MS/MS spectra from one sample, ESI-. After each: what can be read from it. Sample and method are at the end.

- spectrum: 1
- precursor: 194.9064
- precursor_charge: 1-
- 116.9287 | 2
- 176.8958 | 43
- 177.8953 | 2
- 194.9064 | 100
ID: Reads as inorganic or metal-containing ion. Retention 72 s. Collision energy 30.

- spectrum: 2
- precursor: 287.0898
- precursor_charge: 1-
- 97.1127 | 3
- 112.9860 | 13
- 114.9178 | 3
- 125.0361 | 6 "C5H5N2O2- (C6H10O5 lost)"
- 151.0523 | 9 "C7H7N2O2- (C4H8O5 lost)"
- 154.9477 | 4
- 218.9512 | 3
- 232.9256 | 7
- 241.0836 | 100 "C10H13N2O5- (CH2O2 lost)"
- 242.0867 | 7
ID: Ion formula C11H15N2O7-; adduct and structure open. A better scan would help confirm this. Retention 70 s. Collision energy 30.

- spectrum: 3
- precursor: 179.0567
- 44.9985 | 48 "CHO2- (C5H10O4 lost)"
- 59.0142 | 84 "C2H3O2- (C4H8O4 lost)"
- 62.0511 | 29
- 71.0144 | 36 "C3H3O2- (C3H8O4 lost)"
- 87.0094 | 52 "C3H3O3- (C3H8O3 lost)"
- 89.0247 | 37 "C3H5O3- (C3H6O3 lost)"
- 134.0617 | 38
- 135.0465 | 76
- 150.9548 | 100
- 161.0466 | 40 "C6H9O5- (H2O lost)"
- 179.0562 | 86 "C6H11O6- precursor"
ID: Ion formula C6H11O6-; adduct and structure open. Retention 73 s. Collision energy 30.

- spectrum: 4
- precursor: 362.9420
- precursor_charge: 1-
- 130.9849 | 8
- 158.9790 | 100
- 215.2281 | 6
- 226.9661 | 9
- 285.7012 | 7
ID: Reads as inorganic or metal-containing ion. Retention 67 s. Collision energy 30.

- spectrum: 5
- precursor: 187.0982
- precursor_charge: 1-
- 125.0618 | 67 "C7H9O2- (C2H6O2 lost)"
- 125.0979 | 100 "C8H13O- (CH2O3 lost)"
- 143.0724 | 54 "C7H11O3- (C2H4O lost)"
- 148.1133 | 42
ID: Ion C9H15O4-, likely [M-H]- of C9H16O4; structure open. The spectrum may be mixed. Retention 65 s. Collision energy 30.
Possible structures for C9H16O4 [M-H]- (probability): Azelaic acid, O=C(O)CCCCCCCC(=O)O, p=0.36; something else, p=0.64

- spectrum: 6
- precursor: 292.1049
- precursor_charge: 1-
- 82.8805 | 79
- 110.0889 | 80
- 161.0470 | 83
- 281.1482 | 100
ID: Tentative composition C11H18NO8-. Much of the strong signal is not assigned to this ion. Retention 64 s. Collision energy 30.

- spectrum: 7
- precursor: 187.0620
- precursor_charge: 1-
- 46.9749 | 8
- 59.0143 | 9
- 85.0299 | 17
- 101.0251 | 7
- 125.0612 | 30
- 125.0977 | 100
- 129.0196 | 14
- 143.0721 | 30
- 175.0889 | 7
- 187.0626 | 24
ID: Ion C8H11O5-, likely [M-H]- of C8H12O5; structure open. The spectrum may be mixed. Retention 64 s. Collision energy 30.

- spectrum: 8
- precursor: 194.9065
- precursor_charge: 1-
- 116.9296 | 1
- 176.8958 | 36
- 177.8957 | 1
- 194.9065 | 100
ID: Reads as inorganic or metal-containing ion. Retention 67 s. Collision energy 30.

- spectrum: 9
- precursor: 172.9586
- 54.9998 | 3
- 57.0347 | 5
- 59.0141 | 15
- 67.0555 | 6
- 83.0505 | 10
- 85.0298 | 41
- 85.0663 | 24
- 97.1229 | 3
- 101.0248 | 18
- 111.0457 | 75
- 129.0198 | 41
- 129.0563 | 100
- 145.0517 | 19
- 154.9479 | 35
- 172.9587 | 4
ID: Precursor loses H2O to 154.9479. The spectrum may be mixed. Retention 74 s. Collision energy 30.

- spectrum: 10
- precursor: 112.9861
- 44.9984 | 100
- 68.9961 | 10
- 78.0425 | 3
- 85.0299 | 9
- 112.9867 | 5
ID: Tentative composition C2F3O2-. Much of the strong signal is not assigned to this ion. Retention 72 s. Collision energy 30.

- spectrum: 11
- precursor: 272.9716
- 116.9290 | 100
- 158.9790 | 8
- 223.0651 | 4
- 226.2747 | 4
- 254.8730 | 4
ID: Reads as inorganic or metal-containing ion. The spectrum may be mixed. Retention 74 s. Collision energy 30.

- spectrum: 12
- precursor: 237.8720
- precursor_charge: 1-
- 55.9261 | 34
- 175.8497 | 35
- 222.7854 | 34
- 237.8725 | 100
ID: Reads as inorganic or metal-containing ion. A better scan would help confirm this. Retention 66 s. Collision energy 30.

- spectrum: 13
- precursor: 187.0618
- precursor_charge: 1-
- 47.0685 | 10
- 59.0142 | 20 "C2H3O2- (C6H8O3 lost)"
- 85.0298 | 44 "C4H5O2- (C4H6O3 lost)"
- 99.0820 | 13 "C6H11O- (C2O4 lost)"
- 101.0248 | 30 "C4H5O3- (C4H6O2 lost)"
- 125.0613 | 49 "C7H9O2- (CH2O3 lost)"
- 125.0978 | 100
- 129.0197 | 34 "C5H5O4- (C3H6O lost)"
- 143.0723 | 50 "C7H11O3- (CO2 lost)"
- 159.0668 | 14 "C7H11O4- (CO lost)"
- 184.2374 | 9
- 187.0624 | 65 "C8H11O5- precursor"
ID: Ion C8H11O5-, likely [M-H]- of C8H12O5; structure open. Retention 74 s. Collision energy 30.
Possible structures for C8H12O5 [M-H]- (probability): 5-ethyl-5-hydroxy-2,2-dimethyl-1,3-dioxane-4,6-dione, CCC1(O)C(=O)OC(C)(C)OC1=O, p=0.17; 3-(2,2-dimethyl-5-oxo-1,3-dioxolan-4-yl)propanoic acid, CC1(C)OC(=O)C(CCC(=O)O)O1, p=0.11; something else, p=0.72

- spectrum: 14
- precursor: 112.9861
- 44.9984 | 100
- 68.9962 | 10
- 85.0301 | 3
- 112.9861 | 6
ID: Tentative composition C2F3O2-. Much of the strong signal is not assigned to this ion. Retention 67 s. Collision energy 30.

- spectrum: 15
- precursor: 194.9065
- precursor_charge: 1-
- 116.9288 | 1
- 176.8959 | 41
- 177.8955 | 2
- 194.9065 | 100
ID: Reads as inorganic or metal-containing ion. Retention 76 s. Collision energy 30.

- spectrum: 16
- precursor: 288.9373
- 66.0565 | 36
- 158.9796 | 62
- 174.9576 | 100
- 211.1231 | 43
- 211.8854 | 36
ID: Reads as inorganic or metal-containing ion. Retention 74 s. Collision energy 30.

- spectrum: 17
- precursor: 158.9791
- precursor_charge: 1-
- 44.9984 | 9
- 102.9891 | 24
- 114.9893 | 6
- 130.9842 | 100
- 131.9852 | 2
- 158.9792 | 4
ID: Reads as magnesium adduct ion (MgC3H3O6-). Retention 76 s. Collision energy 30.

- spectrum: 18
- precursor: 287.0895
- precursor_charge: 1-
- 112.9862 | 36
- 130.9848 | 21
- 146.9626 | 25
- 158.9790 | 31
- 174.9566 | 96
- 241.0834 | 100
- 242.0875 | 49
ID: Tentative composition C11H15N2O7-. Much of the strong signal is not assigned to this ion. Retention 71 s. Collision energy 30.

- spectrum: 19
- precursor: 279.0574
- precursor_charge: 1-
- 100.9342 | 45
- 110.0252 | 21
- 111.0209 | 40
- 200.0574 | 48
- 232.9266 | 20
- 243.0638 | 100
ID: No confident match or formula. Retention 70 s. Collision energy 30.

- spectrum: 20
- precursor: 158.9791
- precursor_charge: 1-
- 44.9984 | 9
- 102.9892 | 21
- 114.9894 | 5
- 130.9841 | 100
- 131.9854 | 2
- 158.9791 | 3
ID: Reads as magnesium adduct ion (MgC3H3O6-). Retention 67 s. Collision energy 30.

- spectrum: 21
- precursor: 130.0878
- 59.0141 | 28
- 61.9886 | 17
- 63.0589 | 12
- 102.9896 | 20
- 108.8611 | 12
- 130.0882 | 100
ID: Ion formula C6H12NO2-; adduct and structure open. Retention 66 s. Collision energy 30.

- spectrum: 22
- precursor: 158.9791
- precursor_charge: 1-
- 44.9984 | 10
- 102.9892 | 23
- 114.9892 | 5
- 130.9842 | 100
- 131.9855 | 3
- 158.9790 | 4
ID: Reads as magnesium adduct ion (MgC3H3O6-). Retention 71 s. Collision energy 30.

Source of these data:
Instrument: Thermo Orbitrap Exploris 120
Study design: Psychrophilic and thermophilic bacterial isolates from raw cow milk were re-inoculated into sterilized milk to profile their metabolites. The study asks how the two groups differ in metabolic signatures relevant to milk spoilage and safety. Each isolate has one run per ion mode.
Method: negative ion mode
Material: sterilized milk culture
Group: thermophile
Strain: isolate BR2
Treatment: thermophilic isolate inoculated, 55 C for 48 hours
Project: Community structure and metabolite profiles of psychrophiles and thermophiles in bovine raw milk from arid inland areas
